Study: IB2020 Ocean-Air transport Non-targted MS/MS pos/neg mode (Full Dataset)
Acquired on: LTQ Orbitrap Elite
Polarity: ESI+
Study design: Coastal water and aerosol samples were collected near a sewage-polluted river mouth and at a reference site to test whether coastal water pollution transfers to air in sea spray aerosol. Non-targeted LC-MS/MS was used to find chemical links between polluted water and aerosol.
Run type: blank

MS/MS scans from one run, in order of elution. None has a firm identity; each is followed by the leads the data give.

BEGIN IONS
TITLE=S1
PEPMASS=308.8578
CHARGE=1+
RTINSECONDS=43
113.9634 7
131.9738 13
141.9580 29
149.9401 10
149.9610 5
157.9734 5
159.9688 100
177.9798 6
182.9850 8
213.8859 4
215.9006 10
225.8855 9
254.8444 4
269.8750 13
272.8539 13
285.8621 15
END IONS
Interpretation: Reads as inorganic or metal-containing ion. (p = 0.65)

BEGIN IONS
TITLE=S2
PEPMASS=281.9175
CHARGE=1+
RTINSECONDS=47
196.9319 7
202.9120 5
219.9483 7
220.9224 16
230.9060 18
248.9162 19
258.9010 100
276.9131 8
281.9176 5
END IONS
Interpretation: Reads as inorganic or metal-containing ion. (p = 0.80)

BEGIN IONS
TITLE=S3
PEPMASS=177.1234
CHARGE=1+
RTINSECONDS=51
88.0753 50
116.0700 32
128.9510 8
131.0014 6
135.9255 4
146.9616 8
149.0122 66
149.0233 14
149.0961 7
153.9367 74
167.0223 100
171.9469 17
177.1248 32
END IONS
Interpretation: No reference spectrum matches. Formula: undetermined.

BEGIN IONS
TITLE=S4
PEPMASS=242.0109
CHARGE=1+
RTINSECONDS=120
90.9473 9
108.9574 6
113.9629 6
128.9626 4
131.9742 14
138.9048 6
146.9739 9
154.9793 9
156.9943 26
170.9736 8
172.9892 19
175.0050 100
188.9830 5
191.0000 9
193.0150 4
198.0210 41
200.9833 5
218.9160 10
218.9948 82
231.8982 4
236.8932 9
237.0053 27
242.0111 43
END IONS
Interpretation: Likely iron adduct ion: FeC8H12NO4+. (p = 0.91)

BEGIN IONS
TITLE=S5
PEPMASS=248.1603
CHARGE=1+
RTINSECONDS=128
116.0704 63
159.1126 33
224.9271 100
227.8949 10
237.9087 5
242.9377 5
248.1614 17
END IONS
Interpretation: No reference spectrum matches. Formula: undetermined.

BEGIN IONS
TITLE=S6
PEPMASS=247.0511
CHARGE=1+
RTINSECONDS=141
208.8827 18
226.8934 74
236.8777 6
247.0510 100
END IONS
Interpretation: Reads as inorganic or metal-containing ion. (p = 0.80)

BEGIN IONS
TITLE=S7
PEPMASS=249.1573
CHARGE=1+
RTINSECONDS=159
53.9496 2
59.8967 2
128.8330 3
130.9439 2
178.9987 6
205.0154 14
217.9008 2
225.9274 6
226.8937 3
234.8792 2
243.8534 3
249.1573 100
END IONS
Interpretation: Composition C12H22N2NaO2+; not identified further. Another ion of the same compound would help confirm this.

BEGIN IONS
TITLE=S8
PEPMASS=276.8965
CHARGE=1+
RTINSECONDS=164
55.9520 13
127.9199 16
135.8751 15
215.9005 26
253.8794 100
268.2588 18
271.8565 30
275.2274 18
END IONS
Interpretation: Reads as inorganic or metal-containing ion. (p = 0.65)

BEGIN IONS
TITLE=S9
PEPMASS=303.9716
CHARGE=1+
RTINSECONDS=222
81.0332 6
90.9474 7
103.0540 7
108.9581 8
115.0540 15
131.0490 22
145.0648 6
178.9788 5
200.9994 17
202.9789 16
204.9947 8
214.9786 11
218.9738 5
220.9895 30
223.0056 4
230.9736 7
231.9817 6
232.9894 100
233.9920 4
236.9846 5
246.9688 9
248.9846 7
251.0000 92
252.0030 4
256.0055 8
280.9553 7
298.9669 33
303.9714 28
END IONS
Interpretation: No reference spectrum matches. Formula: undetermined.

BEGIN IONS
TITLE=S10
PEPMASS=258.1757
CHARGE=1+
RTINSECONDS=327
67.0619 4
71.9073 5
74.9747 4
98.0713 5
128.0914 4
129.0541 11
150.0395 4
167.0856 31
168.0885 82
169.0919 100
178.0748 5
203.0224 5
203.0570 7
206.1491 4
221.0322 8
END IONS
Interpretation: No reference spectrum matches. Formula: undetermined.

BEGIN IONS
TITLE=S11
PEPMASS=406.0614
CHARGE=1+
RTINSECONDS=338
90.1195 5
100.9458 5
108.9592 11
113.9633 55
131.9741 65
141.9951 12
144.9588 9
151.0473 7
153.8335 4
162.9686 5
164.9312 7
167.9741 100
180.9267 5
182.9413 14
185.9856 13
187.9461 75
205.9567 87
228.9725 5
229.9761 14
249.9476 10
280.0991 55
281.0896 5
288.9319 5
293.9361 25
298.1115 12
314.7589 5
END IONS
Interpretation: Reads as inorganic or metal-containing ion. (p = 0.80)

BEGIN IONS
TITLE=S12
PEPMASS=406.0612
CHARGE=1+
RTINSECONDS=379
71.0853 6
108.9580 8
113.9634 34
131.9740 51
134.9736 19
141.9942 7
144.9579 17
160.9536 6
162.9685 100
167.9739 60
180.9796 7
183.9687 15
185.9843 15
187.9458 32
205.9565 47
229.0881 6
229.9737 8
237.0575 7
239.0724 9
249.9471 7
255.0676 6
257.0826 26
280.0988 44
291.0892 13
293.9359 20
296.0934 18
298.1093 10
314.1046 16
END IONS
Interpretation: Reads as inorganic or metal-containing ion. (p = 0.80)

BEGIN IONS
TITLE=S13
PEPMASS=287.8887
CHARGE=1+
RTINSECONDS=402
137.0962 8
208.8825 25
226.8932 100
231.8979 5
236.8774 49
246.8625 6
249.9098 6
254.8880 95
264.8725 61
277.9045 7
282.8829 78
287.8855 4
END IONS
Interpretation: Reads as inorganic or metal-containing ion. (p = 0.80)

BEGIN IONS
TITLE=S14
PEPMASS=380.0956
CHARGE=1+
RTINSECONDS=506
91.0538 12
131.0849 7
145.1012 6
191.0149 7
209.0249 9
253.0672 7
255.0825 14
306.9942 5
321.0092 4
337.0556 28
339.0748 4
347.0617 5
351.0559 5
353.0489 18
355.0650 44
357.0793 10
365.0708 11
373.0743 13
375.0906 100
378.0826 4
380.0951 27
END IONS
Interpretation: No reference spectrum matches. Formula: undetermined.

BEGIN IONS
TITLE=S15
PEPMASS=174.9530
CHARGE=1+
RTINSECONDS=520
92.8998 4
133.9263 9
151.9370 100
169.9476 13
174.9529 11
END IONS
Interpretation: Reads as inorganic or metal-containing ion. (p = 0.80)

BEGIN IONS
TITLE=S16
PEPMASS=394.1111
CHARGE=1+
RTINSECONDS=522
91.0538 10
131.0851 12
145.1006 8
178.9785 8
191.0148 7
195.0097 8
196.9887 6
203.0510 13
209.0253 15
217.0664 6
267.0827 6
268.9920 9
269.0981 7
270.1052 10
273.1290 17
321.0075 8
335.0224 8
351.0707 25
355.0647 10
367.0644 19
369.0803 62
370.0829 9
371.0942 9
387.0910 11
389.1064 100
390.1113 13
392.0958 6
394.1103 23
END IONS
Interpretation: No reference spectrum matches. Formula: undetermined.

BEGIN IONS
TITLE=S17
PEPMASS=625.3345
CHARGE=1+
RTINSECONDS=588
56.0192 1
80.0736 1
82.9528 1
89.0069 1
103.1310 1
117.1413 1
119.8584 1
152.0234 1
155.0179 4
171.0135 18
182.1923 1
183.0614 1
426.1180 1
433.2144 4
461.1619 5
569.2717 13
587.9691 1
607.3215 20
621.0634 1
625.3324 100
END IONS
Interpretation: C31H54KO10+; most likely C31H54O10 as [M+K]+. No structure assigned. Another ion of the same compound would help confirm this. (p = 0.74).
Peaks:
  m/z 82.9528 CKO2+
  m/z 155.0179 C3H7O7+
  m/z 171.0135 C3H7O8+
  m/z 569.2717 C27H46KO10+ loss of C4H8
  m/z 607.3215 C31H52KO9+ loss of H2O
  m/z 625.3324 C31H54KO10+ (precursor)

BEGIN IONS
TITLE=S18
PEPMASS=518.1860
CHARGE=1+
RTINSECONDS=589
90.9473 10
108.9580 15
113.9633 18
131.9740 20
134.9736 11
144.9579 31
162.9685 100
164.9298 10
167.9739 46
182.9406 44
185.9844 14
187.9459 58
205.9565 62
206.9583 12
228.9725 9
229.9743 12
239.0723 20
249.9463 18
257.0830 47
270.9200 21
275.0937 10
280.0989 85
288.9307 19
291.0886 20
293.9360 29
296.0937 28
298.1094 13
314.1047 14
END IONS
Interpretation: Likely iron adduct ion: FeC16H38N4O11+. (p = 0.74)

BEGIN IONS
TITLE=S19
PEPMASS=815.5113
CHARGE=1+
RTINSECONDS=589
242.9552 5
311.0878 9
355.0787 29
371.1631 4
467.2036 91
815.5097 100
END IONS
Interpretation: Composition C41H76NaO14+; not identified further. Another ion of the same compound would help confirm this.
